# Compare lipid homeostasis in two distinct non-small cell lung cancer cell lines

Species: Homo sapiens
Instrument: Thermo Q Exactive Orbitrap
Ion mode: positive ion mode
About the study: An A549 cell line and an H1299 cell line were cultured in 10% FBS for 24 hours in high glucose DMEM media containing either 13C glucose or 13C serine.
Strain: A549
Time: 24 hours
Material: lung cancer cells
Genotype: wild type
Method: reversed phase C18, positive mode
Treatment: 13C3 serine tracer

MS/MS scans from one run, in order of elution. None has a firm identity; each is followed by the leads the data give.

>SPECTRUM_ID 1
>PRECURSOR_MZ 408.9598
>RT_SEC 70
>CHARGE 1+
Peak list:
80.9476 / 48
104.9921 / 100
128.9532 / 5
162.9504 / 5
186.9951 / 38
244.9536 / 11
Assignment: Probably not a sample metabolite as such: salt cluster ion, C8H12O8ClNa6+. Estimated probability 0.95.

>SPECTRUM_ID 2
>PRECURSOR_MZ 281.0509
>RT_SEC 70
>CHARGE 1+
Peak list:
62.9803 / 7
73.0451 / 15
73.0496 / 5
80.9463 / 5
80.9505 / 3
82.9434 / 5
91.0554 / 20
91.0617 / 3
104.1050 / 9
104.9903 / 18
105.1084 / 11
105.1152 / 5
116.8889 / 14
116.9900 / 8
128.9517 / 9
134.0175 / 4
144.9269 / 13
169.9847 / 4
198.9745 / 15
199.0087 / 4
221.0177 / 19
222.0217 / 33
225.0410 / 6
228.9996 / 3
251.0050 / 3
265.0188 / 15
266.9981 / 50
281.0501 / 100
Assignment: Reads as siloxane background ion. A better scan would help confirm this. Estimated probability 0.93.

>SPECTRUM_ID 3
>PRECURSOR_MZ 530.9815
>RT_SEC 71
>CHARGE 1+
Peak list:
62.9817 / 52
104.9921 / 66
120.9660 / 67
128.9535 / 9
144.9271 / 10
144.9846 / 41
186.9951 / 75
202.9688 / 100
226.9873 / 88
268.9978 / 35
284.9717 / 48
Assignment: Reads as inorganic or metal-containing ion. Estimated probability 0.80.

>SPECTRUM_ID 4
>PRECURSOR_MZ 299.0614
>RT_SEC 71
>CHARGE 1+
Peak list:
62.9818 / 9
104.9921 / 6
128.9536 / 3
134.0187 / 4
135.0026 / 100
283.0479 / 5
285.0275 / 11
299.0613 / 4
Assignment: Formula candidates: C12H16N2O3PS+ (56% of fragment height).

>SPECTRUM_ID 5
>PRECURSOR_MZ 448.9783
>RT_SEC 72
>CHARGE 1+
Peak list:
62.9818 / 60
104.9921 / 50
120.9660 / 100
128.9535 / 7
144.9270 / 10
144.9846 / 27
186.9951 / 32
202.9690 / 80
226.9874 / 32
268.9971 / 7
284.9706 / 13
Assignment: Reads as inorganic or metal-containing ion. Estimated probability 0.80.

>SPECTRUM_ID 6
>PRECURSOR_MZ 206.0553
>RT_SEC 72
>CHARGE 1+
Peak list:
86.0962 / 20 = C5H12N+
146.9815 / 100 = C2H5NaO4P+ loss of C3H9N
206.0548 / 37 = C5H14NNaO4P+ precursor
Assignment: Likely Phosphocholine, C[N+](C)(C)CCOP(=O)([O-])O (C5H14NO4P, [M+Na]+). Likely class: Organic phosphoric acids and derivatives. Estimated probability 0.89.
Structure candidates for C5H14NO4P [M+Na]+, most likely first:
Phosphocholine, C[N+](C)(C)CCOP(=O)([O-])O: 0.89
something else: 0.11

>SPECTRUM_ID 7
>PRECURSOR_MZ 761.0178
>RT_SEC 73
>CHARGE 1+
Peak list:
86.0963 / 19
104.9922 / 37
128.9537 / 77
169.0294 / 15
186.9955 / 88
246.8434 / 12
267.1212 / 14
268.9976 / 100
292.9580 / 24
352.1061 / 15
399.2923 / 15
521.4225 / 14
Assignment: Probably not a sample metabolite as such: salt cluster ion, C18H27O18Na10+. Estimated probability 0.58.

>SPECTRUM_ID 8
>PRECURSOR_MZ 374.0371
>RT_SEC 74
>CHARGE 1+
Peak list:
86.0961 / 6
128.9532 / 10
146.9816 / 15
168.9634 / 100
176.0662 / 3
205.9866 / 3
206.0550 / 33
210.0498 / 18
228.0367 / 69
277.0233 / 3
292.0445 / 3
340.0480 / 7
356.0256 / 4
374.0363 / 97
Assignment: Low-mass fragments fit 86.0961 C5H12N+.
